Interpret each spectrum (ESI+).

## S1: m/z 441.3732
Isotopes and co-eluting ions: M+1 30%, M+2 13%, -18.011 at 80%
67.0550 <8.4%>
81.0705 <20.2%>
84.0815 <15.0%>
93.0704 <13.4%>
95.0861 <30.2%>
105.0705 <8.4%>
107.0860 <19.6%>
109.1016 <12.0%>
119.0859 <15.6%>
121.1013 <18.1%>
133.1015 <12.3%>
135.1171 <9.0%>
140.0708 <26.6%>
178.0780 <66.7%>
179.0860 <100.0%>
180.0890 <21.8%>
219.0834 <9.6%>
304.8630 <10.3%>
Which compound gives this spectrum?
Low-mass fragments fit 140.0708 C7H10NO2+, 135.1171 C10H15+, 133.1015 C10H13+, 121.1013 C9H13+, 119.0859 C9H11+, 109.1016 C8H13+, 107.0860 C8H11+, 105.0705 C8H9+, 95.0861 C7H11+, 93.0704 C7H9+, 84.0815 C5H10N+, 81.0705 C6H9+, 67.0550 C5H7+. It comes off at 7.6 min. CE 55.

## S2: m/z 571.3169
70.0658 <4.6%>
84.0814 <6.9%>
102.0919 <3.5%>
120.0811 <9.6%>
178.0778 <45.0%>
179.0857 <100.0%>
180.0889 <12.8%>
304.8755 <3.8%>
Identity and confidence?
Tentative composition C35H43N2O5+. Confidence 0.78. It comes off at 7.0 min. CE 55.
Assigned peaks: 179.0857 = C14H11+ | 178.0778 = C14H10+• | 120.0811 = C8H10N+ | 84.0814 = C5H10N+ | 70.0658 = C4H8N+

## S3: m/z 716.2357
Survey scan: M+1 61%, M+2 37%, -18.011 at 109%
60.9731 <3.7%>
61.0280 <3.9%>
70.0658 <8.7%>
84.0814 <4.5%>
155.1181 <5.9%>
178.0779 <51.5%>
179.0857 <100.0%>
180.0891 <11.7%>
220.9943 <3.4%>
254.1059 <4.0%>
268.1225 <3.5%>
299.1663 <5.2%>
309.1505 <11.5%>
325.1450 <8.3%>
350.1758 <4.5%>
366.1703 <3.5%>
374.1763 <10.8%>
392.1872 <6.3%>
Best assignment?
Low-mass fragments fit 155.1181 C8H15N2O+, 70.0658 C4H8N+. It comes off at 7.1 min. CE 55.

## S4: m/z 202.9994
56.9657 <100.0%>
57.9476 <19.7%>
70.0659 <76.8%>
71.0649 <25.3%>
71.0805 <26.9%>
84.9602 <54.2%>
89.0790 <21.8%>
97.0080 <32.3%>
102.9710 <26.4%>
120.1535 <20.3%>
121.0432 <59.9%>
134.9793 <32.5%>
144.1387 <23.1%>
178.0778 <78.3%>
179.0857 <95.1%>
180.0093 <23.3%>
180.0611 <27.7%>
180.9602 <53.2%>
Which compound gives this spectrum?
No annotation. The spectrum may be mixed. It comes off at 7.1 min. CE 55.

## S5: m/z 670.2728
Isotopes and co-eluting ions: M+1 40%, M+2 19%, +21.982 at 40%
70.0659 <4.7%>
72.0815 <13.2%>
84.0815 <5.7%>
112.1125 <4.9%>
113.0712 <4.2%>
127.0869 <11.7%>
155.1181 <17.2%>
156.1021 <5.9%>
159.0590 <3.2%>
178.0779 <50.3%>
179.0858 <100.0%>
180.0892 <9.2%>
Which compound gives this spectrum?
Low-mass fragments fit 127.0869 C6H11N2O+, 84.0815 C5H10N+, 72.0815 C4H10N+. It comes off at 7.5 min. CE 55.

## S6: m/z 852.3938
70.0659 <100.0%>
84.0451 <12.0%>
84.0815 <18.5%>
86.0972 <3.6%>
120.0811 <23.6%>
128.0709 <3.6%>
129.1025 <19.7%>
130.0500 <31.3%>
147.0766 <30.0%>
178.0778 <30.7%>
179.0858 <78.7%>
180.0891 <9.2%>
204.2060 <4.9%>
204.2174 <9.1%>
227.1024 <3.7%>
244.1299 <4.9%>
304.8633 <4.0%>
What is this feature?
Low-mass fragments fit 147.0766 C5H11N2O3+, 130.0500 C5H8NO3+, 129.1025 C6H13N2O+, 120.0811 C8H10N+, 84.0815 C5H10N+, 84.0451 C4H6NO+, 70.0659 C4H8N+. It comes off at 7.4 min. CE 55.

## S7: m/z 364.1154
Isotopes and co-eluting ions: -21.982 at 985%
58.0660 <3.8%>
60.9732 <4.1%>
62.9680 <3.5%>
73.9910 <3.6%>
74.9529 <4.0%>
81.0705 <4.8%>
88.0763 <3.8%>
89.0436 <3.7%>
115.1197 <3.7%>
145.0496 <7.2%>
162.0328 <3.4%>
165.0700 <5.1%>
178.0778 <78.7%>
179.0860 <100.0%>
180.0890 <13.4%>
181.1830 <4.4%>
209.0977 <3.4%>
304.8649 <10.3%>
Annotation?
Tentatively Fmoc-D-allo-Thr-OH, CC(O)C(NC(=O)OCC1c2ccccc2-c2ccccc21)C(=O)O or a related isomer (C19H19NO5, [M+Na]+). Another ion of the same compound would help confirm this. Confidence 0.55. It comes off at 7.7 min. CE 55.
Assigned peaks: 179.0860 = C14H11+ | 178.0778 = C14H10+• | 165.0700 = C13H9+ | 145.0496 = C6H9O4+ | 81.0705 = C6H9+

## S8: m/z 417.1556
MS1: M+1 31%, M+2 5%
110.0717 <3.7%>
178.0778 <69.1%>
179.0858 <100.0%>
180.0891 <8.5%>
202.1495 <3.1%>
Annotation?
Unknown. It comes off at 7.1 min. CE 55.

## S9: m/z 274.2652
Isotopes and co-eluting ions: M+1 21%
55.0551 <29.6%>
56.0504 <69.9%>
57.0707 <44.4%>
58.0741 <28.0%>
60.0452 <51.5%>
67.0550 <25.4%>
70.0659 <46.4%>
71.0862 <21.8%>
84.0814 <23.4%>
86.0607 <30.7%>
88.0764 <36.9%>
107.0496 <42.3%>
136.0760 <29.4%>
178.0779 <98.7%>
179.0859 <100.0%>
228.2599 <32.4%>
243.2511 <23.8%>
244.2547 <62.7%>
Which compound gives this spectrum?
Precursor loses CH2O to 244.2547, CH2O2 to 228.2599. Low-mass fragments fit 71.0862 C5H11+, 70.0659 C4H8N+, 67.0550 C5H7+, 60.0452 C2H6NO+. It comes off at 7.6 min. CE 55.

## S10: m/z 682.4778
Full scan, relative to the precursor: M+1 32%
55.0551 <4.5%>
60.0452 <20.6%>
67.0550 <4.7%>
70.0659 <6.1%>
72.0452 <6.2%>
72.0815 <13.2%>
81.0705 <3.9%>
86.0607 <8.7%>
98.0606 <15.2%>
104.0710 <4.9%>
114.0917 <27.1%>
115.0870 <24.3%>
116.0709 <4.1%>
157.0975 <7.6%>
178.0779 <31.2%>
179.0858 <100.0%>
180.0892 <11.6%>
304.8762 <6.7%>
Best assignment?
Low-mass fragments fit 157.0975 C7H13N2O2+, 115.0870 C5H11N2O+, 114.0917 C6H12NO+, 98.0606 C5H8NO+, 86.0607 C4H8NO+, 72.0815 C4H10N+, 72.0452 C3H6NO+, 70.0659 C4H8N+. It comes off at 7.9 min. CE 55.

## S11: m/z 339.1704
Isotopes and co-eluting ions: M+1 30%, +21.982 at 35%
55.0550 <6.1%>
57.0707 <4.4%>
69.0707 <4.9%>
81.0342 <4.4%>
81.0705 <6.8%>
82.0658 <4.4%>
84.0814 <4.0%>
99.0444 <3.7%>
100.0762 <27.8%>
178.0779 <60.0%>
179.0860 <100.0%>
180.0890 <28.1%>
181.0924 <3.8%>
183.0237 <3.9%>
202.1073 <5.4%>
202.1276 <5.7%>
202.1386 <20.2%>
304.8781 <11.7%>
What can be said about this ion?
Ion C20H23N2O3+, likely [M+H]+ of C20H22N2O3; structure open. Likely class: Fluorenes. Confidence 0.73. It comes off at 7.7 min. CE 55.
Assigned peaks: 179.0860 = C14H11+ | 178.0779 = C14H10+• | 100.0762 = C5H10NO+ | 82.0658 = C5H8N+ | 81.0705 = C6H9+ | 81.0342 = C5H5O+ | 69.0707 = C5H9+ | 57.0707 = C4H9+ | 55.0550 = C4H7+

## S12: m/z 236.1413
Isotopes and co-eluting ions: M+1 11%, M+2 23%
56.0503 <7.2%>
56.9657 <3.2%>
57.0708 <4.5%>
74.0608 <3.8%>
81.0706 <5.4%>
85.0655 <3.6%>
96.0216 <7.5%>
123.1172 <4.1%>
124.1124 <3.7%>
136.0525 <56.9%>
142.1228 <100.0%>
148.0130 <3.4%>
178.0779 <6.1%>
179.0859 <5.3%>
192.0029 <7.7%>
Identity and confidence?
Low-mass fragments fit 142.1228 C8H16NO+, 81.0706 C6H9+. Candidate ion formulas, none certain: C11H23ClNO2+ 0.25. It comes off at 7.5 min. CE 55.

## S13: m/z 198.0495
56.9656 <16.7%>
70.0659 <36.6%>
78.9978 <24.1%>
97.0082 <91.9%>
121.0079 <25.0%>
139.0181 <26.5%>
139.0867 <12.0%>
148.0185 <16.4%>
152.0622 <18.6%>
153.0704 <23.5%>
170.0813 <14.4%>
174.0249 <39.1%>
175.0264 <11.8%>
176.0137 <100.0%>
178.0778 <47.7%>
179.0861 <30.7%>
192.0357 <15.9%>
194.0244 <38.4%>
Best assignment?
Unassigned. It comes off at 7.9 min. CE 55.

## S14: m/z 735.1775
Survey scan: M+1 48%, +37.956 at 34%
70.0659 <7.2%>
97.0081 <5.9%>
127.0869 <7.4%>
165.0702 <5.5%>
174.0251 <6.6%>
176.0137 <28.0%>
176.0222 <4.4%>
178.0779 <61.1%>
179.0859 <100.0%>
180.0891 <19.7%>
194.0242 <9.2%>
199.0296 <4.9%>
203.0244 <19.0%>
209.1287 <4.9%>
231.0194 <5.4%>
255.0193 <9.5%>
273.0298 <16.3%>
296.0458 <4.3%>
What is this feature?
Low-mass fragments fit 127.0869 C6H11N2O+, 70.0659 C4H8N+. It comes off at 7.9 min. CE 55.

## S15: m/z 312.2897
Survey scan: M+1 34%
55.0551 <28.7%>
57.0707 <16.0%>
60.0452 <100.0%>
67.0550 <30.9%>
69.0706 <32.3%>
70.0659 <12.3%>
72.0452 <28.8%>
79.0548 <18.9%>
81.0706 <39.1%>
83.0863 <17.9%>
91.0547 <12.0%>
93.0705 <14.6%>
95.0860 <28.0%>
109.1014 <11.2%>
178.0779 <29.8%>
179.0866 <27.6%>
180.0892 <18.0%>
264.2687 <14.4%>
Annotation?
Tentatively the lipid SPB 19:1;O3 (C19H39NO3, [M+H-H2O]+). Confidence 0.63. It comes off at 7.7 min. CE 55.
Assigned peaks: 109.1014 = C8H13+ | 95.0860 = C7H11+ | 93.0705 = C7H9+ | 91.0547 = C7H7+ | 83.0863 = C6H11+ | 81.0706 = C6H9+ | 79.0548 = C6H7+ | 72.0452 = C3H6NO+ | 70.0659 = C4H8N+ | 69.0706 = C5H9+ | 67.0550 = C5H7+ | 60.0452 = C2H6NO+ | 57.0707 = C4H9+ | 55.0551 = C4H7+

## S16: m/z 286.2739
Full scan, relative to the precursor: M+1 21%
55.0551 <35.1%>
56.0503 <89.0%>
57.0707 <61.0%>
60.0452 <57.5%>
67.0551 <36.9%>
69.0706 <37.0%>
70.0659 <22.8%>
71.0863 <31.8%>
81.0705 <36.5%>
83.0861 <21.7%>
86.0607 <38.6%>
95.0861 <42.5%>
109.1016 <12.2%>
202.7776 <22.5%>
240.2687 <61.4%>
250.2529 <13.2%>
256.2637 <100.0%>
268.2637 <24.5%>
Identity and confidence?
Composition C17H36NO2+; not identified further. Likely class: Organooxygen compounds. Confidence 1.00. It comes off at 7.7 min. CE 55.
Assigned peaks: 109.1016 = C8H13+ | 95.0861 = C7H11+ | 86.0607 = C4H8NO+ | 83.0861 = C6H11+ | 81.0705 = C6H9+ | 71.0863 = C5H11+ | 70.0659 = C4H8N+ | 69.0706 = C5H9+ | 67.0551 = C5H7+ | 60.0452 = C2H6NO+ | 57.0707 = C4H9+ | 56.0503 = C3H6N+ | 55.0551 = C4H7+

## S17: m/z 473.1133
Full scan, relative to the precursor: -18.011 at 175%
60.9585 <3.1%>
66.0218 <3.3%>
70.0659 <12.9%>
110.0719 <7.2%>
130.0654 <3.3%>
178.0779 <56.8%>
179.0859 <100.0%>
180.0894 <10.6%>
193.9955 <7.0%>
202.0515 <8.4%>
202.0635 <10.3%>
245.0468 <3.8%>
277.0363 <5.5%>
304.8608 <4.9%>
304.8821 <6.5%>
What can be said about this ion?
Low-mass fragments fit 110.0719 C5H8N3+, 70.0659 C4H8N+. It comes off at 7.9 min. CE 55.

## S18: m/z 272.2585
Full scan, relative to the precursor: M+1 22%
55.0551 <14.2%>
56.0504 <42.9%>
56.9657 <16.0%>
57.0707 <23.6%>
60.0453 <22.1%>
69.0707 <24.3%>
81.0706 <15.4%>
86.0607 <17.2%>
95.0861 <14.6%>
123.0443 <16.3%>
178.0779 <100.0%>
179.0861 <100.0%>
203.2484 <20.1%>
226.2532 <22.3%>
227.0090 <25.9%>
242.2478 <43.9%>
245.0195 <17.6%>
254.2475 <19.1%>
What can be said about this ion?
Ion C16H34NO2+, likely [M+H]+ of C16H33NO2; structure open. It comes off at 7.3 min. CE 55.

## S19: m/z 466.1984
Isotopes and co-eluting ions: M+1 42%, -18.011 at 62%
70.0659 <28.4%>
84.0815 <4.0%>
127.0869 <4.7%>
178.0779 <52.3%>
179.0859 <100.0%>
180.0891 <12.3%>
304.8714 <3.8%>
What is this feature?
Ion C25H28N3O6+, likely [M+H]+ of C25H27N3O6; structure open. Confidence 0.83. It comes off at 7.5 min. CE 55.
Assigned peaks: 179.0859 = C14H11+ | 178.0779 = C14H10+• | 127.0869 = C6H11N2O+ | 70.0659 = C4H8N+
Possible structures for C25H27N3O6 [M+H]+ (probability): CC(NC(=O)C1CCCN1C(=O)CNC(=O)OCC1c2ccccc2-c2ccccc21)C(=O)O (in silico): 0.09 | O=C(O)CC1CCCN1C(=O)CNC(=O)CNC(=O)OCC1c2ccccc2-c2ccccc21: 0.04 | not listed: 0.87

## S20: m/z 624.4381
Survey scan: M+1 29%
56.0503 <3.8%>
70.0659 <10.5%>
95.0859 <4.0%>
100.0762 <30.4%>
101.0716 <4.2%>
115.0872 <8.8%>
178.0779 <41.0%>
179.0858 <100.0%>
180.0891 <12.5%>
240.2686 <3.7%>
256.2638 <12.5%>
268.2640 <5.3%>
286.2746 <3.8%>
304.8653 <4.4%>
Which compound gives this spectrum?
Low-mass fragments fit 115.0872 C5H11N2O+, 100.0762 C5H10NO+, 70.0659 C4H8N+. It comes off at 7.7 min. CE 55.

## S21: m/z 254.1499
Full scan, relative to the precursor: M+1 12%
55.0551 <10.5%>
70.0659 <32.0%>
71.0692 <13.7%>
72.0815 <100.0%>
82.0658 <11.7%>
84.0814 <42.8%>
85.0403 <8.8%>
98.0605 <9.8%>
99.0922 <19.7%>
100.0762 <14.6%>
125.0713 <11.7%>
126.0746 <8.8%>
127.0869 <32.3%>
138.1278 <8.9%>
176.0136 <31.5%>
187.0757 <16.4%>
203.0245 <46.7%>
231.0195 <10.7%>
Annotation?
Tentative composition C12H20N3O3+. The call may need more than this one scan. Confidence 0.76. It comes off at 8.0 min. CE 55.
Assigned peaks: 138.1278 = C9H16N+ | 127.0869 = C6H11N2O+ | 125.0713 = C6H9N2O+ | 100.0762 = C5H10NO+ | 99.0922 = C5H11N2+ | 98.0605 = C5H8NO+ | 85.0403 = C3H5N2O+ | 84.0814 = C5H10N+ | 82.0658 = C5H8N+ | 72.0815 = C4H10N+ | 70.0659 = C4H8N+ | 55.0551 = C4H7+

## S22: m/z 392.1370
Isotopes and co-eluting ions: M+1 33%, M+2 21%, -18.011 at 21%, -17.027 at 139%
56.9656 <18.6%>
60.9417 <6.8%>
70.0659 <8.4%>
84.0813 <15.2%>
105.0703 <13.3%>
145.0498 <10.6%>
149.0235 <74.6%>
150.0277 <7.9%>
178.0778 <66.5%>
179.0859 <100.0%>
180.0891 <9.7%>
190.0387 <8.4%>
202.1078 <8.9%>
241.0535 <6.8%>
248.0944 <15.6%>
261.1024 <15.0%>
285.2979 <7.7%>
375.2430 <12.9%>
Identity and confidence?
Low-mass fragments fit 149.0235 C8H5O3+, 105.0703 C8H9+, 84.0813 C5H10N+, 70.0659 C4H8N+. It comes off at 7.5 min. CE 55.

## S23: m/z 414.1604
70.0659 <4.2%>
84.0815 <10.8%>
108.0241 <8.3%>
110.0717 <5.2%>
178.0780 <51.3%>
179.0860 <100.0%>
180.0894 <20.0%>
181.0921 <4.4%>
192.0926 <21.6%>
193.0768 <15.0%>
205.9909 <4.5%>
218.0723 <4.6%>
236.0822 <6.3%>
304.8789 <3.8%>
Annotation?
Low-mass fragments fit 110.0717 C5H8N3+, 84.0815 C5H10N+. It comes off at 7.6 min. CE 55.

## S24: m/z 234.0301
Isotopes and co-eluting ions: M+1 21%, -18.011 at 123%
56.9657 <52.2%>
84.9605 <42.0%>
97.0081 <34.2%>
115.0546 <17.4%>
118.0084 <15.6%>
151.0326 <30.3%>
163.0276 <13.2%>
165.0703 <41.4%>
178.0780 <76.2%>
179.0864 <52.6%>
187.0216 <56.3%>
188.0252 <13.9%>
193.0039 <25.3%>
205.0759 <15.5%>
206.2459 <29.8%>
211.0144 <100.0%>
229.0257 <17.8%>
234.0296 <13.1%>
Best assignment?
Low-mass fragments fit 115.0546 C9H7+. It comes off at 7.6 min. CE 55.

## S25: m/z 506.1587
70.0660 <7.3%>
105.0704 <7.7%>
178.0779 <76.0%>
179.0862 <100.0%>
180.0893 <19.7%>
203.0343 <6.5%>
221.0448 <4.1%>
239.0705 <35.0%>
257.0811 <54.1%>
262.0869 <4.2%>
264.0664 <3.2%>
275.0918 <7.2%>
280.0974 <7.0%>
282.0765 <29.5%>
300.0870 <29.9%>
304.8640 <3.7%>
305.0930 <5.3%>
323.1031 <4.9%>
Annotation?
Low-mass fragments fit 105.0704 C8H9+, 70.0660 C4H8N+. It comes off at 7.3 min. CE 55.

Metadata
Source: Bacteroides fragilis
MS platform: Thermo Q-Exactive HF
Material: microbial cells
Treatment: 13C-labelled inulin tracer
Time: 24 h
Method: Fmoc-derivatization-LC-HRMS
Strain: ATCC 25285
Sample: sample source: Bacteroides fragilis cells
Study: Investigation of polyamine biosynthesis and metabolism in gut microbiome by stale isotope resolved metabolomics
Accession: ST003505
